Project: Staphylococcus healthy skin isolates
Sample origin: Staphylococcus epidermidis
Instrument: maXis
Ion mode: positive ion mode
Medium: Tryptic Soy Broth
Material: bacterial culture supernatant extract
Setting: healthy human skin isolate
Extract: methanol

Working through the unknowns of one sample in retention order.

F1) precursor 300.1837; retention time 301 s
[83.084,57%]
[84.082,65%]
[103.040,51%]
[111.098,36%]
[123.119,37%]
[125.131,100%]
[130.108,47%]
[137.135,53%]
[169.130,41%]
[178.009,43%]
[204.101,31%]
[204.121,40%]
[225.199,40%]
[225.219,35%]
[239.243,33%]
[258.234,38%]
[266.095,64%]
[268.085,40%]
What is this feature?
By mass alone: 125.131 C9H17+, 84.082 C5H10N+, 83.084 C6H11+.

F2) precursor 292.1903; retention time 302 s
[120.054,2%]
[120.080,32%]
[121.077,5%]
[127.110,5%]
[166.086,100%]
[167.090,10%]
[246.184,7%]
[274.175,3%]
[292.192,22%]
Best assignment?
Tentatively Phe-C8:0, CCCCCCCC(=O)NC(Cc1ccccc1)C(=O)O (C17H25NO3, [M+H]+). Likely class: Carboxylic acids and derivatives.
Candidates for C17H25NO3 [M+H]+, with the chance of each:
  Phe-C8:0, CCCCCCCC(=O)NC(Cc1ccccc1)C(=O)O 54%
  none of these 46%
Fragment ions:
  292.192 precursor
  246.184 C16H24NO+ (loss of CH2O2)
  166.086 C9H12NO2+
  127.110 C8H15O+
  120.080 C8H10N+

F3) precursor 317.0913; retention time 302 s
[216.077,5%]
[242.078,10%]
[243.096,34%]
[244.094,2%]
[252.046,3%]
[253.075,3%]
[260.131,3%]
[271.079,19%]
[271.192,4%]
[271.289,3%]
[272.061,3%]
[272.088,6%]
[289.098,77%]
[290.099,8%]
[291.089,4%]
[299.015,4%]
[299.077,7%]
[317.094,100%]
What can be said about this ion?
Ion C19H13N2O3+, likely [M+H]+ of C19H12N2O3; structure open. A better scan would help confirm this.
Candidates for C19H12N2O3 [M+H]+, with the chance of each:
  1-benzoyl-9H-pyrido[3,4-b]indole-3-carboxylic acid, O=C(O)c1cc2c([nH]c3ccccc32)c(C(=O)c2ccccc2)n1 40%
  O=Cc1c2[nH]c3ccc(O)cc3c2cc2[nH]c3ccc(O)cc3c12 7%
  O=Cc1c2[nH]c3ccc(O)cc3c2cc2[nH]c3c(O)cccc3c12 6%
  O=Cc1c2[nH]c3c(O)cccc3c2cc2[nH]c3ccc(O)cc3c12 5%
  none of these 42%
Fragment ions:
  317.094 precursor
  289.098 C18H13N2O2+ (loss of CO)

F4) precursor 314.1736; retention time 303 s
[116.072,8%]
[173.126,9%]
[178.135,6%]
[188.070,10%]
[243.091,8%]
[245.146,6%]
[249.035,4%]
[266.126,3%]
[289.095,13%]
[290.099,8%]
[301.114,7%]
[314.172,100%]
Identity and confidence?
The ion is C17H25NNaO3+. Another ion of the same compound would help confirm this.

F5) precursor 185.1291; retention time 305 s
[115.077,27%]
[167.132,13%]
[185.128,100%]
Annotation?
Ion formula probably C9H17N2O2+. A better scan would help confirm this.
Fragment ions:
  185.128 precursor
  115.077 C6H11O2+ (loss of C3H6N2)

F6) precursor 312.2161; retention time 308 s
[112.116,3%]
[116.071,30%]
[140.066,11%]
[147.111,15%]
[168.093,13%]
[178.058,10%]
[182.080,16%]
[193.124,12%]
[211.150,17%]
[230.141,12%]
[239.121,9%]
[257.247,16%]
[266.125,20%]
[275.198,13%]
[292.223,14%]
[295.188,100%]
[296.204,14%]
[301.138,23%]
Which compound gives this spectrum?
Ion formula probably C17H30NO4+.
Fragment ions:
  295.188 C17H27O4+ (loss of NH3)
  230.141 C11H20NO4+ (loss of C6H10)
  211.150 C16H19+
  193.124 C12H17O2+
  182.080 C9H12NO3+
  116.071 C5H10NO2+

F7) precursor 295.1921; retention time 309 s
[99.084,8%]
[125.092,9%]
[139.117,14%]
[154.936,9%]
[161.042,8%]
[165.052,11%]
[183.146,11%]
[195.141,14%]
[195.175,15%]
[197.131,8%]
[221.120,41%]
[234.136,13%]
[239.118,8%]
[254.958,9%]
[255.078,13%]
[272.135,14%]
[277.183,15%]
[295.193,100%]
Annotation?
Ion formula probably C17H27O4+. A better scan would help confirm this.

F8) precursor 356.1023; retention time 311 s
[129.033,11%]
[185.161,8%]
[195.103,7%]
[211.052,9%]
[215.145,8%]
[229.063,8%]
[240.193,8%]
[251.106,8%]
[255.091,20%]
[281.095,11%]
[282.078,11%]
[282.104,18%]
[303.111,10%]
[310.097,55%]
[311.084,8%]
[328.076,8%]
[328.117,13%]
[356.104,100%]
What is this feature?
Ion C21H14N3O3+, likely [M+H]+ of C21H13N3O3; structure open. A better scan would help confirm this.
Fragment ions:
  356.104 precursor
  311.084 C20H11N2O2+ (loss of CH3NO)
  310.097 C20H12N3O+ (loss of CH2O2)
  282.104 C19H12N3+ (loss of C2H2O3)
  255.091 C18H11N2+
  229.063 C17H9O+
  129.033 C9H5O+

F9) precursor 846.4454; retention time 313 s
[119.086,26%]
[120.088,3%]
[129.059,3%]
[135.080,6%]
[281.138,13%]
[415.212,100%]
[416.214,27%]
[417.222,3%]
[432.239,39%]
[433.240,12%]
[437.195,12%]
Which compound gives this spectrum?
Ion formula probably C48H64NO12+. Another ion of the same compound would help confirm this.
Fragment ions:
  437.195 C26H29O6+
  415.212 C24H31O6+
  281.138 C15H21O5+
  135.080 C9H11O+
  119.086 C9H11+

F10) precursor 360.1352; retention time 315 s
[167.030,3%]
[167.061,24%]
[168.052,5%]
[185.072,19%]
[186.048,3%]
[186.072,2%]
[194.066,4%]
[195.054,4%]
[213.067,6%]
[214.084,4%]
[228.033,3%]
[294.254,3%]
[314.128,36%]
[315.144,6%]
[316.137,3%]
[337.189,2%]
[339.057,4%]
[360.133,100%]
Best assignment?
Tentatively O=C(NC(Cc1ccccc1)C(=O)O)c1nccc2c1[nH]c1ccccc12 (C21H17N3O3, [M+H]+). Likely class: Carboxylic acids and derivatives. A better scan would help confirm this.
Candidates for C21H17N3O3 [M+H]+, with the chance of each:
  O=C(NC(Cc1ccccc1)C(=O)O)c1nccc2c1[nH]c1ccccc12 68%
  O=C(NC(Cc1ccccc1)C(=O)O)c1cc2c(cn1)[nH]c1ccccc12 6%
  none of these 26%
Fragment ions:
  360.133 precursor
  314.128 C20H16N3O+ (loss of CH2O2)
  214.084 C13H12NO2+
  213.067 C12H9N2O2+
  195.054 C12H7N2O+
  185.072 C11H9N2O+
  167.061 C11H7N2+

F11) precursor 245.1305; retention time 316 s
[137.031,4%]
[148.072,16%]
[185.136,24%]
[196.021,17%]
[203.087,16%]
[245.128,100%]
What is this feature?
Ion formula probably C14H17N2O2+. A better scan would help confirm this.

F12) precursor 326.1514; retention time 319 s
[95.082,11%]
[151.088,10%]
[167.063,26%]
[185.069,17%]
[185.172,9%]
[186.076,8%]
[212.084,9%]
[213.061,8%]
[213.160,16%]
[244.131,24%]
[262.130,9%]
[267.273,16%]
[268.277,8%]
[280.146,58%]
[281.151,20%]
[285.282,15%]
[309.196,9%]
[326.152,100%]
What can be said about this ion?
Ion C18H20N3O3+, likely [M+H]+ of C18H19N3O3; structure open. A better scan would help confirm this.
Fragment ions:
  326.152 precursor
  280.146 C17H18N3O+ (loss of CH2O2)
  244.131 C15H18NO2+ (loss of C3H2N2O)
  185.069 C11H9N2O+
  151.088 C8H11N2O+

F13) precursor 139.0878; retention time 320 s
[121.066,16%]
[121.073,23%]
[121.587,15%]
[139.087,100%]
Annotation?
The ion is C7H11N2O+. A better scan would help confirm this.

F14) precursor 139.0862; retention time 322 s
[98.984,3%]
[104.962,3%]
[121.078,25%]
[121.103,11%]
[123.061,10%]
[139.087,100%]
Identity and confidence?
The ion is C7H11N2O+. A better scan would help confirm this.

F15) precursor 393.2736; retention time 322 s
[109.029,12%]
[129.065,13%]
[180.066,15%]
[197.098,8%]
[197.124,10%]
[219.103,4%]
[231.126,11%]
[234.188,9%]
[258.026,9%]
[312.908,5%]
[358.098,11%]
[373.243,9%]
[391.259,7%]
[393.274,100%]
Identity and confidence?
The ion is C20H38N2NaO4+. Another ion of the same compound would help confirm this.

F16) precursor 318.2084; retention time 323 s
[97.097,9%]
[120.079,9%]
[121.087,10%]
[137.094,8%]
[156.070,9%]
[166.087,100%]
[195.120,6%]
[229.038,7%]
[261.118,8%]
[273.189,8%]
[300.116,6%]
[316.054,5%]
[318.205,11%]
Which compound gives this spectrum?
Ion formula probably C19H28NO3+.
Fragment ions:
  318.205 precursor
  166.087 C9H12NO2+
  121.087 C5H13O3+

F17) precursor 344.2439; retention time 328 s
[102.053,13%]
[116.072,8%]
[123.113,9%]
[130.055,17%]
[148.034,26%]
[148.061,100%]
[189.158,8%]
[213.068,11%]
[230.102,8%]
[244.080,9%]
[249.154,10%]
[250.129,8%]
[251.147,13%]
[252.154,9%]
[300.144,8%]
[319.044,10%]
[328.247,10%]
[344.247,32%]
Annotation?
Ion C18H34NO5+, likely [M+H]+ of C18H33NO5; structure open. Likely class: Carboxylic acids and derivatives.
Candidates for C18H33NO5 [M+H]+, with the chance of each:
  4-methoxy-4-oxo-2-(tridecanoylamino)butanoic acid, CCCCCCCCCCCCC(=O)NC(CC(=O)OC)C(=O)O 16%
  4-methoxy-4-oxo-3-(tridecanoylamino)butanoic acid, CCCCCCCCCCCCC(=O)NC(CC(=O)O)C(=O)OC 6%
  2-(tridecanoylamino)pentanedioic acid, CCCCCCCCCCCCC(=O)NC(CCC(=O)O)C(=O)O (in silico) 3%
  none of these 75%
Fragment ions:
  344.247 precursor
  230.102 C10H16NO5+
  148.061 C5H10NO4+
  116.072 C5H10NO2+

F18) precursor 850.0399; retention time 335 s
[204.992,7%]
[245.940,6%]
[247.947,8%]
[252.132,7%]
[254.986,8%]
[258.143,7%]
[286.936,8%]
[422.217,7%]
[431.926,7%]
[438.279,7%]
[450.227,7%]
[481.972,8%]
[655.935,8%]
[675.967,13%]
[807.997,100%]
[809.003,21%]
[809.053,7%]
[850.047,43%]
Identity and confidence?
Mass differences fit C3H6 to 807.997.

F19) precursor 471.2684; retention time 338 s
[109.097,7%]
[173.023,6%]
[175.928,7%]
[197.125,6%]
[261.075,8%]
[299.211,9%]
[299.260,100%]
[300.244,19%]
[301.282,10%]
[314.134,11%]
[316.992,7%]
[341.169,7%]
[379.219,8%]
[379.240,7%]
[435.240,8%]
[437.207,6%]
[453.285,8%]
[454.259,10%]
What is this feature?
Probably LPG 15:0, C21H43O9P, as [M+H]+.
Fragment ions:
  379.219 C18H36O6P+ (loss of C3H8O3)
  341.169 C14H30O7P+
  299.260 C18H35O3+
  261.075 C7H18O8P+

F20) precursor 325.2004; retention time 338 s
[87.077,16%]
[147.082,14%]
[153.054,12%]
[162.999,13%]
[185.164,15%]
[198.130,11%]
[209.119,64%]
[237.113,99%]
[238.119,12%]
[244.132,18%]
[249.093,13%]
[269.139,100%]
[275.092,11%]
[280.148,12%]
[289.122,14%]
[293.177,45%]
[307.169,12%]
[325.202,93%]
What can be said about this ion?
Ion C18H29O5+, likely [M+H]+ of C18H28O5; structure open. A better scan would help confirm this.
Fragment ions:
  325.202 precursor
  293.177 C17H25O4+ (loss of CH4O)
  269.139 C14H21O5+ (loss of C4H8)
  237.113 C13H17O4+ (loss of C5H12O)
  209.119 C12H17O3+
  153.054 C8H9O3+
  147.082 C10H11O+

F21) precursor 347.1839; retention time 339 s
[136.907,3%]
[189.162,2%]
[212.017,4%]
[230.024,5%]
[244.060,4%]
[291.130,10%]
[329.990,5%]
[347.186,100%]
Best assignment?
Ion formula probably C18H28NaO5+. Another ion of the same compound would help confirm this.

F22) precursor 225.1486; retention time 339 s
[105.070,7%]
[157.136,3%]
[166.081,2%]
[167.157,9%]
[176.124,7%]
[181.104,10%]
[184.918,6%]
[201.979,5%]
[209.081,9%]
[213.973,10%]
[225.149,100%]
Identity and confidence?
Ion formula probably C13H21O3+. A better scan would help confirm this.

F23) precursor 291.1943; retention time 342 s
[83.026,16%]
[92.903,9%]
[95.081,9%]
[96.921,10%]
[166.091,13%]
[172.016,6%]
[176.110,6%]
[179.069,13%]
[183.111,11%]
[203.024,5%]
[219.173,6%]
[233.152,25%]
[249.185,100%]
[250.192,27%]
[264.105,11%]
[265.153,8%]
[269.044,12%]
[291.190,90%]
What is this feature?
Mass differences fit C2H2O to 249.185. Candidate ion formulas, none certain: C18H27O3+ (score 0.59, explains 42%). If C18H27O3+: main product ions: 249.185 C16H25O2+, 233.152 C15H21O2+, 219.173 C15H23O+, 179.069 C10H11O3+.

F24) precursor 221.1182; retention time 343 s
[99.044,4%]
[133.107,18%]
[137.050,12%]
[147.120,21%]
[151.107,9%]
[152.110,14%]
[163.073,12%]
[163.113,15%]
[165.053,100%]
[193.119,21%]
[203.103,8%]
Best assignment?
Candidate ion formulas, none certain: C13H17O3+ (score 0.26, explains 43%).

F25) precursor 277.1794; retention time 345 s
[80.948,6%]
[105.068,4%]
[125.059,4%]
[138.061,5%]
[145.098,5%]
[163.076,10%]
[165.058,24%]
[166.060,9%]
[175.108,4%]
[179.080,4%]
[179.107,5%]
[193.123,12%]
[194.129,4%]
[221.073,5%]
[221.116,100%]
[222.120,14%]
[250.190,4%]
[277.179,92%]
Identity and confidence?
Ion formula probably C17H25O3+.
Fragment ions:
  277.179 precursor
  221.116 C13H17O3+ (loss of C4H8)
  193.123 C12H17O2+ (loss of C5H8O)
  179.107 C11H15O2+ (loss of C6H10O)
  163.076 C10H11O2+
  125.059 C7H9O2+
